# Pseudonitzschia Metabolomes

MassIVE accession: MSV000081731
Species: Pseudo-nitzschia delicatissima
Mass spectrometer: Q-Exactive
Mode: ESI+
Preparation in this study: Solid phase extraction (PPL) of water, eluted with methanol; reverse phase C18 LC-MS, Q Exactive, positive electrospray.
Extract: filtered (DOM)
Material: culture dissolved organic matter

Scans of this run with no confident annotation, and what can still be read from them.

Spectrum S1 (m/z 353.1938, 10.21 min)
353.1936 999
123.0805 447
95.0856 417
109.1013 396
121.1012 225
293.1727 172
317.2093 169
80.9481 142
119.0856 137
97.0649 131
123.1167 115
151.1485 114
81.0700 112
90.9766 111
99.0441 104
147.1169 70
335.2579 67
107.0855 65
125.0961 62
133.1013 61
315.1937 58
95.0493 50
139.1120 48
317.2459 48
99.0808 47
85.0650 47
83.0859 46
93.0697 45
Losses from the precursor: C2H4O2 to 293.1727. Fragments with one fitting formula: 123.0805 C8H11O+, 121.1012 C9H13+, 119.0856 C9H11+, 109.1013 C8H13+, 95.0856 C7H11+. No confident formula. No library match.

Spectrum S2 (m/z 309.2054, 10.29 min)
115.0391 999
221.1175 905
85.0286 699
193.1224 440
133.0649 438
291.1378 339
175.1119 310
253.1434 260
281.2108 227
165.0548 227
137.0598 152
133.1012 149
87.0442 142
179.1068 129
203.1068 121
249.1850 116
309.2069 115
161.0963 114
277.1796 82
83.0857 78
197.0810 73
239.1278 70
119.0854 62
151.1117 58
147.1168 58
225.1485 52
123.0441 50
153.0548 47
Losses from the precursor: CO to 281.2108, C4H8 to 253.1434, C2H4O2 to 249.1850. C18H29O4+; most likely C18H28O4 as [M+H]+. No structure assigned. Confidence 0.81.

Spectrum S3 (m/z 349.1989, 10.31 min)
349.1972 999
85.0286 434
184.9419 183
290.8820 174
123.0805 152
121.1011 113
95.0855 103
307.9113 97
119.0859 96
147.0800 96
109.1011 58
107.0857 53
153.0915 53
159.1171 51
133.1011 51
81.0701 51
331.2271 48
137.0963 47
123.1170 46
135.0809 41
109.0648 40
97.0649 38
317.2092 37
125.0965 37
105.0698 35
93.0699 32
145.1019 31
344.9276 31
Best ion formula, uncertain: C18H30NaO5+. Another ion of the same compound would help confirm this. Confidence 0.54.

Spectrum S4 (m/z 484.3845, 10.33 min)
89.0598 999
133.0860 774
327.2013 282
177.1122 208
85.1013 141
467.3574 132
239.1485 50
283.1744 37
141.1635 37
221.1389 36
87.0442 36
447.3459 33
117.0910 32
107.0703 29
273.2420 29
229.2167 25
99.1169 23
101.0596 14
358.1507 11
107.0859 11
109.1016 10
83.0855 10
Losses from the precursor: NH3 to 467.3574. [M+NH4]+ of C24H50O8; a weak lead is CCCCCCCCCCOCCOCCOCCOCCOCCOCCOCCO or something close to it. Confidence 0.65.
Structure candidates for C24H50O8 [M+NH4]+, most likely first: CCCCCCCCCCOCCOCCOCCOCCOCCOCCOCCO 0.65; other 0.35

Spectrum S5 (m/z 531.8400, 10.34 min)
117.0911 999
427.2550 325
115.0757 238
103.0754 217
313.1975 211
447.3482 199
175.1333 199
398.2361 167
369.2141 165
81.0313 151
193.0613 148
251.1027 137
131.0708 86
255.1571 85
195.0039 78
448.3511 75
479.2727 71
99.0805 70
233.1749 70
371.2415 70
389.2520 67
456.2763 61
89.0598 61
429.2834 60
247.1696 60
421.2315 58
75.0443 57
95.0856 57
Fragments with one fitting formula: 131.0708 C6H11O3+, 117.0911 C6H13O2+, 115.0757 C6H11O2+, 103.0754 C5H11O2+, 99.0805 C6H11O+. No confident formula. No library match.

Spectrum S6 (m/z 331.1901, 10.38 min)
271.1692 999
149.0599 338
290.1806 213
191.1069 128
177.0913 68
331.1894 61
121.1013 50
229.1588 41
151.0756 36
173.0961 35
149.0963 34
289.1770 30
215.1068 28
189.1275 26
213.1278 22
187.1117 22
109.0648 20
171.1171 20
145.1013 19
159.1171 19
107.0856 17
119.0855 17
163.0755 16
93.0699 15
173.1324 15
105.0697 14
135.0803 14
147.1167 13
Losses from the precursor: C2H4O2 to 271.1692. C20H27O4+; most likely C20H26O4 as [M+H]+. No structure assigned. Confidence 0.83.

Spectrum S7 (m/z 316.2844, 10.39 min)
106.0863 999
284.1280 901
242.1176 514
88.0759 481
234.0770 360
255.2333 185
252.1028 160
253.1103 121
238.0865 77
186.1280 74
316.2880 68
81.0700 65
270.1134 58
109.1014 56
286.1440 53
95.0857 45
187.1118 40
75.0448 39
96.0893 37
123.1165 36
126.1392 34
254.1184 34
C18H38NO3+; most likely C18H37NO3 as [M+H]+. No structure assigned.

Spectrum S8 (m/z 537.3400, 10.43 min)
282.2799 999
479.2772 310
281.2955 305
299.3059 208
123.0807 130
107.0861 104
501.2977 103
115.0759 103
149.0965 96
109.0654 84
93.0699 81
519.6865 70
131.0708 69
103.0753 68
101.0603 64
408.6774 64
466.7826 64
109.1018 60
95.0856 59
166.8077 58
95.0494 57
Fragments with one fitting formula: 149.0965 C10H13O+, 123.0807 C8H11O+, 115.0759 C6H11O2+, 109.0654 C7H9O+, 107.0861 C8H11+. No confident formula. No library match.

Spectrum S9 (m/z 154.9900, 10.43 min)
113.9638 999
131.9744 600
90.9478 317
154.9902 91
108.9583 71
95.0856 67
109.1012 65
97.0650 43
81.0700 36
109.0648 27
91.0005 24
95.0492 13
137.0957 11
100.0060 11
Reads as iron adduct ion (FeC4H7N2O+). Confidence 0.92.

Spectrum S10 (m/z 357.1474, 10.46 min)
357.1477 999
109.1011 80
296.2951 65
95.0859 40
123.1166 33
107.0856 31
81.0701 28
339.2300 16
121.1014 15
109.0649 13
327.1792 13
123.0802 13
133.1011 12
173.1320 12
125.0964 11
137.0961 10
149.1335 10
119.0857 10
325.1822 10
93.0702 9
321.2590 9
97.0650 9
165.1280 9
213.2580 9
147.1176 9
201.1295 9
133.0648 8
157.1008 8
Fragments with one fitting formula: 123.1166 C9H15+, 109.1011 C8H13+, 107.0856 C8H11+, 95.0859 C7H11+, 81.0701 C6H9+. No confident formula. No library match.

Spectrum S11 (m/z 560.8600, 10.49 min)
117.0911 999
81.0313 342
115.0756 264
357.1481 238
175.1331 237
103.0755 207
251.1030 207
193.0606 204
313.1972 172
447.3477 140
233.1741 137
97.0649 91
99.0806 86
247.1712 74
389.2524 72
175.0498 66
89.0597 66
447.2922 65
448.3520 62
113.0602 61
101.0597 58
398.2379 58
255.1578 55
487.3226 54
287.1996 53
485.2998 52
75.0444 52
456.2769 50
Fragments with one fitting formula: 117.0911 C6H13O2+, 115.0756 C6H11O2+, 103.0755 C5H11O2+, 99.0806 C6H11O+, 97.0649 C6H9O+. No confident formula. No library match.

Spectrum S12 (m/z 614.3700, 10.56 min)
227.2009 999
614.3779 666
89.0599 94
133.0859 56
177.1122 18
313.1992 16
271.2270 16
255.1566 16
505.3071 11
Fragments with one fitting formula: 133.0859 C6H13O3+, 89.0599 C4H9O2+. No confident formula. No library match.

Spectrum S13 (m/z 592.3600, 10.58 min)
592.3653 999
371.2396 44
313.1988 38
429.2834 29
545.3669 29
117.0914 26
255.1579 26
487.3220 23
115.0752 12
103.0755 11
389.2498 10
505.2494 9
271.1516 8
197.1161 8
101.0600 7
Fragments with one fitting formula: 117.0914 C6H13O2+, 103.0755 C5H11O2+, 101.0600 C5H9O2+. No confident formula. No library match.

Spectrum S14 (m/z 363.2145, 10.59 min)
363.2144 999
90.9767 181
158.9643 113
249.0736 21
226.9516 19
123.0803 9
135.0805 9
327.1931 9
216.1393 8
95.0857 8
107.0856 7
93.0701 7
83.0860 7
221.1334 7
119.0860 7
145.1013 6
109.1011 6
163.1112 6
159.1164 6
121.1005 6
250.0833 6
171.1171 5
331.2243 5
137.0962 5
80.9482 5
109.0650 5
Composition C19H32NaO5+; not identified further. Another ion of the same compound would help confirm this.

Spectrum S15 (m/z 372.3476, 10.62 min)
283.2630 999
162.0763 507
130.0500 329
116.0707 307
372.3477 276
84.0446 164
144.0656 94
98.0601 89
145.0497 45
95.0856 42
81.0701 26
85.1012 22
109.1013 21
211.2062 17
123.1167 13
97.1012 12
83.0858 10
Composition C22H46NO3+; not identified further. This scan alone may not settle the call. Confidence 0.93.
Structure candidates, most likely first: 3-hydroxybutyl (Z)-octadec-9-enoate, CCCCCCCCC=CCCCCCCCC(=O)OCCC(C)O as [M+NH4]+ 0.22; 2-hexadecanoyloxyethyl-(2-hydroxyethyl)-dimethylazanium, CCCCCCCCCCCCCCCC(=O)OCC[N+](C)(C)CCO as [M]+ 0.05; other 0.73

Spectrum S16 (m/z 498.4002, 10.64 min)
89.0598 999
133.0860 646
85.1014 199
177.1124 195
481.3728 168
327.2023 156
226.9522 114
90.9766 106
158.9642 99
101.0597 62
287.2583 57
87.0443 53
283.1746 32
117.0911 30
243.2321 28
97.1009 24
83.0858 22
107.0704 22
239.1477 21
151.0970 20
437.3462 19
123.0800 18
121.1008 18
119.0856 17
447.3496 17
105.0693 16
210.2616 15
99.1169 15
Losses from the precursor: NH3 to 481.3728. [M+NH4]+ of C25H52O8; a weak lead is CCCCCCCCCCCOCCOCCOCCOCCOCCOCCOCCO or something close to it. Likely class: Organooxygen compounds. Confidence 0.54.
Structure candidates for C25H52O8 [M+NH4]+, most likely first: CCCCCCCCCCCOCCOCCOCCOCCOCCOCCOCCO 0.54; other 0.46

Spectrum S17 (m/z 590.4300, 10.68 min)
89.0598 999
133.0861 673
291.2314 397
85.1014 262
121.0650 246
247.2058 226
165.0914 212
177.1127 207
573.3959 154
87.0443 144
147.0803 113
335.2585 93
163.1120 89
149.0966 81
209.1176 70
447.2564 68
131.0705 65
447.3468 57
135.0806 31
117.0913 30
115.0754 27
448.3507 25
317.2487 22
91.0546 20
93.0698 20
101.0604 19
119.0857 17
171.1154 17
[M+NH4]+ of C31H56O9; a weak lead is CCCCCCCCCc1ccc(OCCOCCOCCOCCOCCOCCOCCOCCO)cc1 or something close to it. Confidence 0.52.
Structure candidates for C31H56O9 [M+NH4]+, most likely first: CCCCCCCCCc1ccc(OCCOCCOCCOCCOCCOCCOCCOCCO)cc1 0.30; CCCCCCC(C)(C)c1ccc(OCCOCCOCCOCCOCCOCCOCCOCCO)cc1 0.20; other 0.50

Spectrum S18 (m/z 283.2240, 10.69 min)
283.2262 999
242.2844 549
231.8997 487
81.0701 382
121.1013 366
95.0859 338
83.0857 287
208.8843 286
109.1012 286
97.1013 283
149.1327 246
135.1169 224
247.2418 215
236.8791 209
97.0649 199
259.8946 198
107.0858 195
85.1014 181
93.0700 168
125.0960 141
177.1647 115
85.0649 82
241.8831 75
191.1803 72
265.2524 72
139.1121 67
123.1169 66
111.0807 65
Fragments with one fitting formula: 85.1014 C6H13+, 83.0857 C6H11+, 81.0701 C6H9+. No confident formula. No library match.

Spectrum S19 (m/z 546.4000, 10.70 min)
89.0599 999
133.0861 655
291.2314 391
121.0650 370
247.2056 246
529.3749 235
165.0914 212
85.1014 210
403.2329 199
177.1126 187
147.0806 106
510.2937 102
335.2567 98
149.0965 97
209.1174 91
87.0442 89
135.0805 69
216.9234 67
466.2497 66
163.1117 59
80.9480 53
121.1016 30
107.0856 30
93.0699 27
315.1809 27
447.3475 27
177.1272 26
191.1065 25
Losses from the precursor: NH3 to 529.3749. [M+NH4]+ of C29H52O8; a weak lead is CCCCCCCCCc1ccc(OCCOCCOCCOCCOCCOCCOCCO)cc1 or something close to it. Likely class: Benzene and substituted derivatives. Confidence 0.52.
Structure candidates for C29H52O8 [M+NH4]+, most likely first: CCCCCCCCCc1ccc(OCCOCCOCCOCCOCCOCCOCCO)cc1 0.22; CCCCCCC(C)(C)c1ccc(OCCOCCOCCOCCOCCOCCOCCO)cc1 0.18; other 0.60
